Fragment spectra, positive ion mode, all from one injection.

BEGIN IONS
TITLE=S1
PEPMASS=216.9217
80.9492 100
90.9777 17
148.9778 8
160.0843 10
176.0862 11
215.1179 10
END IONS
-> Reads as salt cluster ion (C2O2ClF3Na3+). This scan alone may not settle the call. (p = 0.95). It comes off at 9.4 min.

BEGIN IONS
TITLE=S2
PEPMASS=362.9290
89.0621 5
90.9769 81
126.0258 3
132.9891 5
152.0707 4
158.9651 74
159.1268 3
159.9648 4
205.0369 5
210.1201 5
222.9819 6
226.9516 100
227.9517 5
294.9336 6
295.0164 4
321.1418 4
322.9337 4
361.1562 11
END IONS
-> Reads as salt cluster ion (C2H9O10SNa6+). (p = 0.97). It comes off at 9.6 min.

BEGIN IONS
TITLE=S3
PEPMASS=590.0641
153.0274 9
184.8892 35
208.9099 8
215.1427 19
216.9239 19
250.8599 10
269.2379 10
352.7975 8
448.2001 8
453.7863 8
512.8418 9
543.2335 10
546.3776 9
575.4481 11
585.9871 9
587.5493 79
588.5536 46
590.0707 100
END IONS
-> Reads as inorganic or metal-containing ion. This scan alone may not settle the call. (p = 0.78). It comes off at 8.8 min.

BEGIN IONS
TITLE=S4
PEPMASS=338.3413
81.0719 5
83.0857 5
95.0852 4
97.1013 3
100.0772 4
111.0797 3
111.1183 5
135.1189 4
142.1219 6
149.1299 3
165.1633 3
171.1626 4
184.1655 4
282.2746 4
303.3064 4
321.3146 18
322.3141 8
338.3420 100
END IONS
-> Likely the lipid FA 22:1 amide (C22H43NO, [M+H]+). It comes off at 8.3 min.

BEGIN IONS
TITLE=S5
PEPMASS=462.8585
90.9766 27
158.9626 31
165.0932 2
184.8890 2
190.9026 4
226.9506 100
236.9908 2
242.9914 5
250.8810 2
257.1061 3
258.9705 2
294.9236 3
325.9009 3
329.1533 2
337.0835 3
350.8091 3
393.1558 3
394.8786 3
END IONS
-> Reads as inorganic or metal-containing ion. This scan alone may not settle the call. (p = 0.52). It comes off at 9.5 min.

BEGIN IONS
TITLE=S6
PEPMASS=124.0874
83.0596 2 C4H7N2+ loss of C2H3N
116.9714 2
124.0864 100 C6H10N3+ precursor
END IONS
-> Tentative composition C6H10N3+. (p = 0.56). It comes off at 8.5 min.

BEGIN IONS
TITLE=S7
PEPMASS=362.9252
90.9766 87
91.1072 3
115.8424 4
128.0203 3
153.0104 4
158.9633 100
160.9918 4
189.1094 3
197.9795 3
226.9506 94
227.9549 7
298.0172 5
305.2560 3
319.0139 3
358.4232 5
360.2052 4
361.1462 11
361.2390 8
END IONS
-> Reads as inorganic or metal-containing ion. (p = 0.80). It comes off at 9.7 min.

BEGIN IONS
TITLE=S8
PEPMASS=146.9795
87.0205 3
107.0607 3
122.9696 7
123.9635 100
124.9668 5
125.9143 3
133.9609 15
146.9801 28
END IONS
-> Reads as inorganic or metal-containing ion. (p = 0.80). It comes off at 9.0 min.

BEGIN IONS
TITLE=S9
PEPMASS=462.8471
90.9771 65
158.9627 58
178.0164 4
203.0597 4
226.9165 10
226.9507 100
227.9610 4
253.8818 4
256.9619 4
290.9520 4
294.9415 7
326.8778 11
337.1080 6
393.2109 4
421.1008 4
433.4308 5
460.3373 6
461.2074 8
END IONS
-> Reads as inorganic or metal-containing ion. This scan alone may not settle the call. (p = 0.70). It comes off at 9.6 min.

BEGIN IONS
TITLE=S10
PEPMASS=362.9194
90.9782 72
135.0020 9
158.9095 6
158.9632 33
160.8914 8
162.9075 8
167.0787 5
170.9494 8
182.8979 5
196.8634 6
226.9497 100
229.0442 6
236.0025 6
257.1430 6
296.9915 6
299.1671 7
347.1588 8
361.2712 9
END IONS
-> Reads as inorganic or metal-containing ion. (p = 0.80). It comes off at 9.4 min.

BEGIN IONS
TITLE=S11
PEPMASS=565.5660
90.9784 8
158.9666 7
175.1312 10
249.2544 7
267.1745 8
281.2928 12
282.2785 100 C18H36NO+
283.2793 15
299.3108 18
309.3245 24 C20H41N2+
310.3110 76 C20H40NO+
311.3089 28
327.3295 12
328.2773 7
342.7750 9
562.4124 10
563.3524 7
565.5639 46 C36H73N2O2+ precursor
END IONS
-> Tentative composition C36H73N2O2+. (p = 0.59). It comes off at 8.8 min.
Possible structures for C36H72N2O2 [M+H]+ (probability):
  N-[2-(hexadecanoylamino)ethyl]octadecanamide, CCCCCCCCCCCCCCCCCC(=O)NCCNC(=O)CCCCCCCCCCCCCCC 0.32
  N-[4-(hexadecanoylamino)butyl]hexadecanamide, CCCCCCCCCCCCCCCC(=O)NCCCCNC(=O)CCCCCCCCCCCCCCC 0.03
  none of these 0.65

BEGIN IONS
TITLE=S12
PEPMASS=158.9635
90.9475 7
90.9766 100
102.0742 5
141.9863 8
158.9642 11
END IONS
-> Reads as inorganic or metal-containing ion. (p = 0.80). It comes off at 9.1 min.

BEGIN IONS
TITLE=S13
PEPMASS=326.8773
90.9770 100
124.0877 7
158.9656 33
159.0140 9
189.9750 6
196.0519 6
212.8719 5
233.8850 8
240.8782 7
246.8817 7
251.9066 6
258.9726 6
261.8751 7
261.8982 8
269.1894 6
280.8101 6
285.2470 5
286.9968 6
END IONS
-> Reads as salt cluster ion (C2H6O6Cl2Na4K+). This scan alone may not settle the call. (p = 0.92). It comes off at 9.2 min.

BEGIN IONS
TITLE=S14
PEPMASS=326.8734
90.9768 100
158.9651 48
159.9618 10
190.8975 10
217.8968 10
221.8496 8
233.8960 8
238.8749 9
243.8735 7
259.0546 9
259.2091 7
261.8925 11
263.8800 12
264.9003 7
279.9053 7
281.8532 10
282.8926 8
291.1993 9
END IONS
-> Reads as inorganic or metal-containing ion. This scan alone may not settle the call. (p = 0.71). It comes off at 9.1 min.

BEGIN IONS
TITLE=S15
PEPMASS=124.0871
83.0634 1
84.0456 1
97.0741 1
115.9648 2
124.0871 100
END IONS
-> Tentative composition C6H10N3+. It comes off at 9.2 min.

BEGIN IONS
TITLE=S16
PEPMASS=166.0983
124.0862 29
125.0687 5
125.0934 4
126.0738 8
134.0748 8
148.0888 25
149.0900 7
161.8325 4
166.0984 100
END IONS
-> Tentative composition C8H12N3O+. This scan alone may not settle the call. It comes off at 9.2 min.

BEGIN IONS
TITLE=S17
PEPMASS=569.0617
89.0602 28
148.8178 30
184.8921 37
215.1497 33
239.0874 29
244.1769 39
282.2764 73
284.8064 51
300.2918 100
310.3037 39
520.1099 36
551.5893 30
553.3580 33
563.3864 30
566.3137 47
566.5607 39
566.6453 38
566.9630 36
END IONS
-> No annotation. It comes off at 8.7 min.

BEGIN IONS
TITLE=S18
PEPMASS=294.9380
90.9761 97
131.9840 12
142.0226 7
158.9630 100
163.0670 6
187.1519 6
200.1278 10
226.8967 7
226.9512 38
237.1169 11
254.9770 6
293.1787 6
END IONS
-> Reads as inorganic or metal-containing ion. (p = 0.80). It comes off at 9.6 min.

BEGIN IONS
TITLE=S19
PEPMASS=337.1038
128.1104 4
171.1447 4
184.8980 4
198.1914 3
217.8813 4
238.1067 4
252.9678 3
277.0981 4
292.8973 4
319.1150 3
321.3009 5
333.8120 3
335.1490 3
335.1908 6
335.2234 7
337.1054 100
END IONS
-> Tentative composition C18H18NaO5+. This scan alone may not settle the call. It comes off at 8.5 min.

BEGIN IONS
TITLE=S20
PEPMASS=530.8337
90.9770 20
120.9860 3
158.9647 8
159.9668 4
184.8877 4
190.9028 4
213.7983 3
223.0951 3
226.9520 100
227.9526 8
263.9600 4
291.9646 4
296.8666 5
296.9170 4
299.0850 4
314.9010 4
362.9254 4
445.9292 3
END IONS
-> Reads as inorganic or metal-containing ion. (p = 0.80). It comes off at 9.4 min.

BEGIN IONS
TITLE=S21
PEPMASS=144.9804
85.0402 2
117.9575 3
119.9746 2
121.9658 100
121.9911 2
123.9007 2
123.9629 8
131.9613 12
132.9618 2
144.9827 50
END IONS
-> Reads as inorganic or metal-containing ion. (p = 0.80). It comes off at 8.9 min.

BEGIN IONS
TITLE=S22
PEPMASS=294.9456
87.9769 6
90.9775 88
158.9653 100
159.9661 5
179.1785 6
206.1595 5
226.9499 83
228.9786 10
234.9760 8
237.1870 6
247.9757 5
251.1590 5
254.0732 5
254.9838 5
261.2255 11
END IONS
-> Reads as inorganic or metal-containing ion. (p = 0.80). It comes off at 9.7 min.

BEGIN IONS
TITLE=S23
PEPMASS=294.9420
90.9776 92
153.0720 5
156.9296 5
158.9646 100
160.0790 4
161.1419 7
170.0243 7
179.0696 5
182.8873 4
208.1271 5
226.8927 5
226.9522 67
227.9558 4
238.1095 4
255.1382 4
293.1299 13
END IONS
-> Reads as inorganic or metal-containing ion. (p = 0.80). It comes off at 9.7 min.

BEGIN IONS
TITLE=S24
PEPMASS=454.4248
121.1000 7 C9H13+
138.1273 12 C9H16N+
166.1212 15
167.1246 4
184.1320 33 C10H18NO2+
268.3000 5 C18H38N+ loss of C10H18O3
270.3146 19 C18H40N+ loss of C10H16O3
284.8201 4
301.1405 5
324.3309 4
352.3949 4 C24H50N+ loss of C4H6O3
408.4208 9 C27H54NO+ loss of CH2O2
409.4247 5
413.2616 5
436.4172 90 C28H54NO2+ loss of H2O
437.4177 22
438.4163 7
454.4255 100 C28H56NO3+ precursor
END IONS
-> Tentatively 10-(octadecylamino)-10-oxodecanoic acid, CCCCCCCCCCCCCCCCCCNC(=O)CCCCCCCCC(=O)O or a related isomer (C28H55NO3, [M+H]+). Likely class: Fatty Acyls. (p = 0.64). It comes off at 8.2 min.
Possible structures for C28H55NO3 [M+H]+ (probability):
  10-(octadecylamino)-10-oxodecanoic acid, CCCCCCCCCCCCCCCCCCNC(=O)CCCCCCCCC(=O)O 0.64
  none of these 0.36

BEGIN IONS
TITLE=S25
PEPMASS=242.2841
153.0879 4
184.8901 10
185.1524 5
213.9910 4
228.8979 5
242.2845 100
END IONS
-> Ion formula C16H36N+; adduct and structure open. It comes off at 8.3 min.

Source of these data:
Mass spectrometer: impact
Run type: blank
Method: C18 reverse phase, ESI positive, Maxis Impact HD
Data set: Malawi Legume Study
